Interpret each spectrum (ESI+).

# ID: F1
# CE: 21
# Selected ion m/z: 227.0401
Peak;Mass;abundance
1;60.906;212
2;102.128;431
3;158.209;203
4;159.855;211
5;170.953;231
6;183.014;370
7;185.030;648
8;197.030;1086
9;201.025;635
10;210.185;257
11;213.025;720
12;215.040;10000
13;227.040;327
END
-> Candidate ion formulas, none certain: C7H15O4S2+ (71% of fragment height); C10H12ClN2S+ (47% of fragment height). Neutral losses: CH2O to 197.030. RT = 138 s

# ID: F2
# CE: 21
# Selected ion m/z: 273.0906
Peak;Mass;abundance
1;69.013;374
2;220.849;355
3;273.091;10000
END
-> Best ion formula, uncertain: C19H13O2+. This scan alone may not settle the call. RT = 138 s

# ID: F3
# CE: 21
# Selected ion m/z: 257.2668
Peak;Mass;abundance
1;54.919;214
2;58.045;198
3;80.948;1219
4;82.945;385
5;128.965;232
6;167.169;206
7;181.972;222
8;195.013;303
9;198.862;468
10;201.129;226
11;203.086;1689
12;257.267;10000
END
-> Reads as inorganic or metal-containing ion. This scan alone may not settle the call. RT = 139 s

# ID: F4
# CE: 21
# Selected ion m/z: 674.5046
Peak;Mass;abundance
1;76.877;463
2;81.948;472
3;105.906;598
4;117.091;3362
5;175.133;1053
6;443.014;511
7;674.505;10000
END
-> Tentatively PPG (11), CC(O)COC(C)COC(C)COC(C)COC(C)COC(C)COC(C)COC(C)COC(C)COC(C)COC(C)CO or a related isomer (C33H68O12, [M+NH4]+). Likely class: Organooxygen compounds. This scan alone may not settle the call. RT = 138 s.
Peak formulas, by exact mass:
674.505 = C33H72NO12+ precursor
175.133 = C9H19O3+
117.091 = C6H13O2+
Structure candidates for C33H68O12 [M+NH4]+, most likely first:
PPG (11), CC(O)COC(C)COC(C)COC(C)COC(C)COC(C)COC(C)COC(C)COC(C)COC(C)COC(C)CO (32%)
not listed (68%)

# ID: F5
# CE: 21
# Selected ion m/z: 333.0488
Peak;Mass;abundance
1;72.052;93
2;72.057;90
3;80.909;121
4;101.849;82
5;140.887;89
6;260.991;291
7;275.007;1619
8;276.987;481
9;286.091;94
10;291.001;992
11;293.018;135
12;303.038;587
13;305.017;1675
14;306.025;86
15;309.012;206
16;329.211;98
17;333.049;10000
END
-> Reads as metal adduct ion. RT = 137 s

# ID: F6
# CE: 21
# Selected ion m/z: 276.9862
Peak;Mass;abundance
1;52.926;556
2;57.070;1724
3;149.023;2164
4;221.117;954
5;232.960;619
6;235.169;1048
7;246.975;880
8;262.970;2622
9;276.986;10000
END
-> Reads as inorganic or metal-containing ion. This scan alone may not settle the call. The spectrum may be mixed. RT = 137 s

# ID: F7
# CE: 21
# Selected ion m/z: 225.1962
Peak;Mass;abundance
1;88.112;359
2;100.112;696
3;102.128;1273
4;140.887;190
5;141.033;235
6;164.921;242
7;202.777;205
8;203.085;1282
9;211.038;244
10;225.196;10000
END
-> Ion formula C13H25N2O+; adduct and structure open. This scan alone may not settle the call. The spectrum may be mixed. RT = 138 s

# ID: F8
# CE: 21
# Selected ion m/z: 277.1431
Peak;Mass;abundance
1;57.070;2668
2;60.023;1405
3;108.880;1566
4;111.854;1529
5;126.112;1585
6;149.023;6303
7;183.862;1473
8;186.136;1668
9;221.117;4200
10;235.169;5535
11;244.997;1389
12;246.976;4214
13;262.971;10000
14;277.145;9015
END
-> Best ion formula, uncertain: C16H21O4+. This spectrum alone may not be enough to confirm it. The spectrum may be mixed. RT = 137 s

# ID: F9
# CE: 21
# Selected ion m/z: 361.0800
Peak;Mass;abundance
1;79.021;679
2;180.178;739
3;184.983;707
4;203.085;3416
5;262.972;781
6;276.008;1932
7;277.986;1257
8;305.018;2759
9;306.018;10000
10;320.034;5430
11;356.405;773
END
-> Reads as metal adduct ion. This scan alone may not settle the call. RT = 136 s

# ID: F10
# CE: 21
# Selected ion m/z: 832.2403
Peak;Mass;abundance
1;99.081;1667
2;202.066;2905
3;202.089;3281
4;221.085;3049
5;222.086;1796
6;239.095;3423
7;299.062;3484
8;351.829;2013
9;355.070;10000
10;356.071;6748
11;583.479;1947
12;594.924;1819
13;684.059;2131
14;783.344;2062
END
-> Reads as siloxane background ion. This scan alone may not settle the call. RT = 138 s

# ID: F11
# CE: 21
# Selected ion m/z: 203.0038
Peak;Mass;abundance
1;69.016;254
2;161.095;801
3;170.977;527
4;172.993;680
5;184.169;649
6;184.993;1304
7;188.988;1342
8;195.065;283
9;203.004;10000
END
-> Neutral losses: H2O to 184.993, CH2O to 172.993, CH4O to 170.977. RT = 138 s

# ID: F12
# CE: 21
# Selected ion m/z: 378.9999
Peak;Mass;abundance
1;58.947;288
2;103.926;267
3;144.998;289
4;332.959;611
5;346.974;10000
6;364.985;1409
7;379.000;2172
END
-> Reads as inorganic or metal-containing ion. RT = 137 s

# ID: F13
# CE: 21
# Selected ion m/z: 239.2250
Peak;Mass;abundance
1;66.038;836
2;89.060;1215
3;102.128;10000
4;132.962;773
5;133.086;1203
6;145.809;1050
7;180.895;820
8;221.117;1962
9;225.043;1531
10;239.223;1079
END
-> No annotation. RT = 136 s

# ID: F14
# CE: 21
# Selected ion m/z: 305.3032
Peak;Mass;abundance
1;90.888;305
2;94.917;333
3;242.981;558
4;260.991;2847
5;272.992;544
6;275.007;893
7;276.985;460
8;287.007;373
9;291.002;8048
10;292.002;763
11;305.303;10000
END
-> Ion formula C21H38N+; adduct and structure open. What was isolated is the M+1 isotope of that ion. The spectrum may be mixed. RT = 136 s

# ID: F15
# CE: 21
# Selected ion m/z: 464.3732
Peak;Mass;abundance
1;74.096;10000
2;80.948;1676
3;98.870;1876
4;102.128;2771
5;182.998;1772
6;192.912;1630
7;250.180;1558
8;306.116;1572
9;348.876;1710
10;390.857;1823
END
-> Best ion formula, uncertain: C28H50NO4+. RT = 139 s.
Peak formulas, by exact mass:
250.180 = C15H24NO2+
102.128 = C6H16N+
74.096 = C4H12N+

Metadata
Organism: Homo sapiens; human cytomegalovirus
Mass spectrometer: Thermo Orbitrap Exploris 240
Preparation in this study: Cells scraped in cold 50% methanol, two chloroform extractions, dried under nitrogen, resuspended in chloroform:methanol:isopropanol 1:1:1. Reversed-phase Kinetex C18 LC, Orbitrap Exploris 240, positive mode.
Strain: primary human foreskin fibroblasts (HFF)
Method: positive mode, reversed phase C18
Time: 72 hours post infection
Material: cultured primary fibroblast cells
Treatment: HCMV infection with vehicle (water)
Data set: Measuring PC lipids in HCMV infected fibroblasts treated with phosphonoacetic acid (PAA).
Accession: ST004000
